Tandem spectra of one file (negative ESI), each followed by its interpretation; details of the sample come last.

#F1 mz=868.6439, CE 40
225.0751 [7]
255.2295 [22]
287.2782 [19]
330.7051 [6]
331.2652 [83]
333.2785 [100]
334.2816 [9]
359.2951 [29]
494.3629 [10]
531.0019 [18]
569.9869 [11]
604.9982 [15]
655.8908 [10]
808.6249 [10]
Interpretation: Best ion formula, uncertain: C49H91NO9P-. This scan alone may not settle the call. Retention 876 s.

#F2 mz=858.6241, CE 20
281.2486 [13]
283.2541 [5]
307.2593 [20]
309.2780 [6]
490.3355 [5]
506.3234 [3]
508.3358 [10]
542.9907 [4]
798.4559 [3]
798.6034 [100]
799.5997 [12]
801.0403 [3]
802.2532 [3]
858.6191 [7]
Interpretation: Composition C47H89NO10P-; not identified further. This scan alone may not settle the call. Retention 877 s.

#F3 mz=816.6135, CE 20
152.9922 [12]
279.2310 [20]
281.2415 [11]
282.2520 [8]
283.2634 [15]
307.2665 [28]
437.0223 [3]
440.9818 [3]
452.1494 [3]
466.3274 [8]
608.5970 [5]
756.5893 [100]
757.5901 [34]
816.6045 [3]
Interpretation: Tentatively the lipid PC O-36:2 (C44H86NO7P, [M+HCOO]-). This scan alone may not settle the call. Retention 878 s.
Annotated peaks: m/z 816.6045 precursor | m/z 756.5893 C43H83NO7P- (C2H4O2 lost) | m/z 608.5970 C39H78NO3- | m/z 466.3274 C23H49NO6P- | m/z 283.2634 C18H35O2-

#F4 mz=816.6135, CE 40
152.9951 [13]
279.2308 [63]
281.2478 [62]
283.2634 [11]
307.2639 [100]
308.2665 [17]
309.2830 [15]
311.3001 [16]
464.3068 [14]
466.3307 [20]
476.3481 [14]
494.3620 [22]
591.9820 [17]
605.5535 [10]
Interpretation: Probably PC O-36:2, C44H86NO7P, as [M+HCOO]-. Retention 878 s.
Annotated peaks: m/z 605.5535 C42H71NO-• | m/z 476.3481 C25H51NO5P- | m/z 307.2639 C20H35O2- | m/z 283.2634 C18H35O2- | m/z 281.2478 C18H33O2- | m/z 152.9951 C3H6O5P-

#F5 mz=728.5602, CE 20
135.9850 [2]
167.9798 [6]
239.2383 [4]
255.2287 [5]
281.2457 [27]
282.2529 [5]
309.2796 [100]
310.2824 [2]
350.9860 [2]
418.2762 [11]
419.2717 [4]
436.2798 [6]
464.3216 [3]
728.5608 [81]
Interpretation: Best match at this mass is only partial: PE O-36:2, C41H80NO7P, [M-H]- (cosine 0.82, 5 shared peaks). Retention 886 s.

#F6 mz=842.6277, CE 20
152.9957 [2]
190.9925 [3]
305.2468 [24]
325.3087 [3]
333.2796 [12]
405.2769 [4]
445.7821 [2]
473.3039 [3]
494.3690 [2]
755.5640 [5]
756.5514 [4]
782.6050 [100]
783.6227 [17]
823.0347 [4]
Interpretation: Tentatively the lipid PE O-40:3 (C45H86NO7P, [M+CH3COO]-). Retention 886 s.
Annotated peaks: m/z 783.6227 C46H88O7P- (CHNO2 lost) | m/z 782.6050 C45H85NO7P- (C2H4O2 lost) | m/z 756.5514 C42H79NO8P- (C5H10O lost) | m/z 333.2796 C22H37O2- | m/z 305.2468 C20H33O2-

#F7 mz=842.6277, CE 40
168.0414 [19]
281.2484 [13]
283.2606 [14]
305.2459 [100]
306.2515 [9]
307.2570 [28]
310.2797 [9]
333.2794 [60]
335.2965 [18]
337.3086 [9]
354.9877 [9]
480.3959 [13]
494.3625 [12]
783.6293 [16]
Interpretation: Best ion formula, uncertain: C47H89NO9P-. This scan alone may not settle the call. Retention 887 s.

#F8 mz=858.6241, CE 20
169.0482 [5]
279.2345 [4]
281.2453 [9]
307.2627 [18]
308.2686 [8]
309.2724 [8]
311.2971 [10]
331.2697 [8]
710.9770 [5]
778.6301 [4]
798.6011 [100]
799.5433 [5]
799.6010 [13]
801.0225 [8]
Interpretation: Ion C47H89NO10P-, likely [M+HCOO]- of C46H88NO8P; structure open. Class: Glycerophospholipids. This scan alone may not settle the call. Retention 889 s.
Annotated peaks: m/z 798.6011 C45H85NO8P- (C2H4O2 lost) | m/z 307.2627 C20H35O2-

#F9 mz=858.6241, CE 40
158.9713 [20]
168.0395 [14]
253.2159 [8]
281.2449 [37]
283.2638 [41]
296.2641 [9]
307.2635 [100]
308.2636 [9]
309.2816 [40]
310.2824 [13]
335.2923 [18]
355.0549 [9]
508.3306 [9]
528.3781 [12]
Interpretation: Tentatively the lipid PE 40:2 (C45H86NO8P, [M+CH3COO]-). This ion alone may not settle the call. Retention 889 s.
Annotated peaks: m/z 307.2635 C20H35O2- | m/z 283.2638 C18H35O2- | m/z 253.2159 C16H29O2- | m/z 158.9713 C4H2NO4P-•

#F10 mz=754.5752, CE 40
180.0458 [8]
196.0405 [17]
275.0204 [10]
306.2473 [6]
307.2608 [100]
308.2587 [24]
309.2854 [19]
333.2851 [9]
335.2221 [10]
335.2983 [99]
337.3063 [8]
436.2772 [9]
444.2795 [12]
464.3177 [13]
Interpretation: Best ion formula, uncertain: C43H81NO7P-. This ion alone may not settle the call. Retention 893 s.

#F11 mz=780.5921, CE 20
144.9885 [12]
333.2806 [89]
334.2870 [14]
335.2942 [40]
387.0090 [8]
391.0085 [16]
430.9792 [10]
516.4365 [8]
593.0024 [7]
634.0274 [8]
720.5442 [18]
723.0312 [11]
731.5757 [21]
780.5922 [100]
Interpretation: Best ion formula, uncertain: C45H83NO7P-. Retention 899 s.

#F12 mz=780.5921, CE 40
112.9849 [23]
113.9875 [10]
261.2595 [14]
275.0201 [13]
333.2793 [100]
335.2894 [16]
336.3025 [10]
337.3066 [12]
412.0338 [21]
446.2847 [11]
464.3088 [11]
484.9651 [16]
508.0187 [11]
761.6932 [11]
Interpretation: Best ion formula, uncertain: C45H83NO7P-. This scan alone may not settle the call. Retention 899 s.

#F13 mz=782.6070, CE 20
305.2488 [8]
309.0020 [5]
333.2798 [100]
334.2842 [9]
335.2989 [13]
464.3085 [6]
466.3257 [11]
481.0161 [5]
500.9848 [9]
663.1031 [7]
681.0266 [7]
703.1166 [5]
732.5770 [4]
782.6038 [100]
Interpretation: Probably PE O-40:3, C45H86NO7P, as [M-H]-. Retention 901 s.
Annotated peaks: m/z 782.6038 precursor | m/z 333.2798 C22H37O2- | m/z 305.2488 C20H33O2-

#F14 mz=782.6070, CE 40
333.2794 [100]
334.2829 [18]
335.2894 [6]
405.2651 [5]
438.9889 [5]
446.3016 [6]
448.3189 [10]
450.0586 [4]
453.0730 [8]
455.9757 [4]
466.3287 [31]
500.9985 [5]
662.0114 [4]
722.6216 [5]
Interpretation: Probably PE O-40:3, C45H86NO7P, as [M-H]-. This scan alone may not settle the call. Retention 901 s.
Annotated peaks: m/z 466.3287 C23H49NO6P- | m/z 448.3189 C23H47NO5P- | m/z 446.3016 C23H45NO5P- | m/z 333.2794 C22H37O2-

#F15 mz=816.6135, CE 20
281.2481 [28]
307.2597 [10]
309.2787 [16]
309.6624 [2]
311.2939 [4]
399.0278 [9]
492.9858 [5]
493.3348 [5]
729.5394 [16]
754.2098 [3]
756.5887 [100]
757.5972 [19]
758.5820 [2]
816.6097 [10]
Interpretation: Ion C45H87NO9P-, likely [M+HCOO]- of C44H86NO7P; structure open. Retention 903 s.
Annotated peaks: m/z 816.6097 precursor | m/z 756.5887 C43H83NO7P- (C2H4O2 lost) | m/z 729.5394 C41H78O8P- (C4H9NO lost) | m/z 311.2939 C20H39O2- | m/z 309.2787 C20H37O2- | m/z 281.2481 C18H33O2-

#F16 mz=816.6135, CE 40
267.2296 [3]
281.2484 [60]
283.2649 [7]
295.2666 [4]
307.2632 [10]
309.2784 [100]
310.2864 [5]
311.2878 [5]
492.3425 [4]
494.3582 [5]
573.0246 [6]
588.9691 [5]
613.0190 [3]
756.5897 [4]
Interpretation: Ion C45H87NO9P-, likely [M+HCOO]- of C44H86NO7P; structure open. Class: Glycerophospholipids. Retention 903 s.
Annotated peaks: m/z 309.2784 C20H37O2- | m/z 307.2632 C20H35O2- | m/z 281.2484 C18H33O2-

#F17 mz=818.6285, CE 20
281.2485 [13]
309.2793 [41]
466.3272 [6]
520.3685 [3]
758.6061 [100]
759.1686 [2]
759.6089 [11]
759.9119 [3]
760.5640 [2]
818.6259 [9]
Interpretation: Tentatively the lipid PC O-36:1 (C44H88NO7P, [M+HCOO]-). Retention 911 s.
Annotated peaks: m/z 818.6259 precursor | m/z 758.6061 C43H85NO7P- (C2H4O2 lost) | m/z 466.3272 C23H49NO6P- | m/z 309.2793 C20H37O2- | m/z 281.2485 C18H33O2-

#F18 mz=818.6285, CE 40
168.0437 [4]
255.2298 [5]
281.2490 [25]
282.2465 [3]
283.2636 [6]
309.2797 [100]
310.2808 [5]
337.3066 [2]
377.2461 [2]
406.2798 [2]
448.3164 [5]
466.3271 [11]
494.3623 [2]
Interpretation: Ion C45H89NO9P-, likely [M+HCOO]- of C44H88NO7P; structure open. Class: Glycerophospholipids. Retention 911 s.
Annotated peaks: m/z 466.3271 C27H46O6-• | m/z 309.2797 C20H37O2- | m/z 283.2636 C18H35O2-

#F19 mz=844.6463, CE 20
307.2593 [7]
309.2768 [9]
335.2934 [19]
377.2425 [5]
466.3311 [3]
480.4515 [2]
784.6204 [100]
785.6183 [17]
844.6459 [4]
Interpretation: Tentatively the lipid PC O-38:2 (C46H90NO7P, [M+HCOO]-). Retention 911 s.
Annotated peaks: m/z 844.6459 precursor | m/z 784.6204 C45H87NO7P- (C2H4O2 lost) | m/z 335.2934 C22H39O2-

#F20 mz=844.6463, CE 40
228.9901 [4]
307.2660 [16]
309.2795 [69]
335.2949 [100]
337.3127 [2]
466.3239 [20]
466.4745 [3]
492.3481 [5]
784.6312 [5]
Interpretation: Tentatively the lipid PC O-38:2 (C46H90NO7P, [M+HCOO]-). This scan alone may not settle the call. Retention 911 s.
Annotated peaks: m/z 335.2949 C22H39O2- | m/z 309.2795 C20H37O2- | m/z 228.9901 C8H6O6P-

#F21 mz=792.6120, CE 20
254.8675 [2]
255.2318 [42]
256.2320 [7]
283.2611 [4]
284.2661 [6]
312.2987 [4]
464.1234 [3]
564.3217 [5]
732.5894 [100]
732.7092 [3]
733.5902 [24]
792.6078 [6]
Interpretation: Tentatively the lipid PC O-34:0 (C42H86NO7P, [M+HCOO]-). This scan alone may not settle the call. Retention 912 s.
Annotated peaks: m/z 792.6078 precursor | m/z 732.5894 C41H83NO7P- (C2H4O2 lost) | m/z 255.2318 C16H31O2-

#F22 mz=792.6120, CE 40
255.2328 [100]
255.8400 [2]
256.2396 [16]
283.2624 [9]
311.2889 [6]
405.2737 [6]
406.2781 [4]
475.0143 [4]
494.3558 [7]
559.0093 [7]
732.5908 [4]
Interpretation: Tentatively the lipid PC O-34:0 (C42H86NO7P, [M+HCOO]-). Retention 912 s.
Annotated peaks: m/z 283.2624 C18H35O2- | m/z 255.2328 C16H31O2-

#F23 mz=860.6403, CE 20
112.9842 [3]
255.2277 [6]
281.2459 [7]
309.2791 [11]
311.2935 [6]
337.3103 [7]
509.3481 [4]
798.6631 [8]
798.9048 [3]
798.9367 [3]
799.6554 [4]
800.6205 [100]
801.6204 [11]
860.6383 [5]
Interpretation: Composition C47H91NO10P-; not identified further. Retention 918 s.

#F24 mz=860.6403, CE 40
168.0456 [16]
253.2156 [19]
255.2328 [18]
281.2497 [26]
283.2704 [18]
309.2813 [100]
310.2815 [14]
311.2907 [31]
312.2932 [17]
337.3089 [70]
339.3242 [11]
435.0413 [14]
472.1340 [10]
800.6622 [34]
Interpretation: Best ion formula, uncertain: C47H91NO10P-. Retention 918 s.

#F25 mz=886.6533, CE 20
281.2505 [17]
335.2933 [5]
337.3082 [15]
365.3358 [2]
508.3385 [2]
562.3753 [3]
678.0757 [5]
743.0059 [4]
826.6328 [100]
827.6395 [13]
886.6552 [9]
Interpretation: Lipid PC 40:2 (C48H92NO8P, [M+HCOO]-); chains and positions are not fixed. This scan alone may not settle the call. Retention 919 s.
Annotated peaks: m/z 886.6552 precursor | m/z 827.6395 C47H90NO8P-• | m/z 826.6328 C47H89NO8P- (C2H4O2 lost) | m/z 335.2933 C22H39O2-

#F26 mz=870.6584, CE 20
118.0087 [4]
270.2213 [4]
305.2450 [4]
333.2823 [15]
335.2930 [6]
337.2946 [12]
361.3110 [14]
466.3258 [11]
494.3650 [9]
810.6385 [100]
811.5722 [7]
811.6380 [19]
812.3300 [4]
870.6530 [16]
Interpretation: Tentatively the lipid PC O-40:3 (C48H92NO7P, [M+HCOO]-). This scan alone may not settle the call. Retention 921 s.
Annotated peaks: m/z 870.6530 precursor | m/z 810.6385 C47H89NO7P- (C2H4O2 lost) | m/z 361.3110 C24H41O2-

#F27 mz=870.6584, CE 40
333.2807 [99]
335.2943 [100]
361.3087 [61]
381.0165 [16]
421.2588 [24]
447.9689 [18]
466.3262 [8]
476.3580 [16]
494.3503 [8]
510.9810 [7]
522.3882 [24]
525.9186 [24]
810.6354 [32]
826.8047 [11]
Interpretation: Probably PC O-40:3, C48H92NO7P, as [M+HCOO]-. Retention 921 s.

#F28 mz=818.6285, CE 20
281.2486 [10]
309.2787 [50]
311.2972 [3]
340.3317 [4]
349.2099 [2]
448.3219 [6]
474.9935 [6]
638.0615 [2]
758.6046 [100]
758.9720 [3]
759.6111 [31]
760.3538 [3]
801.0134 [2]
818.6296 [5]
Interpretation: Tentatively the lipid PC O-36:1 (C44H88NO7P, [M+HCOO]-). Retention 924 s.
Annotated peaks: m/z 818.6296 precursor | m/z 758.6046 C43H85NO7P- (C2H4O2 lost) | m/z 448.3219 C30H42NO2- | m/z 309.2787 C20H37O2- | m/z 281.2486 C18H33O2-

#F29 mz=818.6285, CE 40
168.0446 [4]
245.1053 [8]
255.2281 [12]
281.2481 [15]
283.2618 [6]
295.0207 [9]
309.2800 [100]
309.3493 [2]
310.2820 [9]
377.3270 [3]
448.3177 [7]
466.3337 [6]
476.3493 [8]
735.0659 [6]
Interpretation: Ion C45H89NO9P-, likely [M+HCOO]- of C44H88NO7P; structure open. Class: Glycerophospholipids. Retention 924 s.
Annotated peaks: m/z 476.3493 C25H51NO5P- | m/z 448.3177 C23H47NO5P- | m/z 309.2800 C20H37O2- | m/z 295.0207 C9H12O9P- | m/z 281.2481 C18H33O2-

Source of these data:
Acquired on: Agilent 6560 Ion Mobility
Run type: pooled QC
Method: negative mode, DDA, reversed phase lipidomics
Sample: material: Kidney; chromatography: Reversed phase; Thermo Hypersil GOLD aQ (100 x 2.1mm,1.9um)
Project: Hypertonic stress promotes intracellular lipid accumulation via glutamine anaplerosis
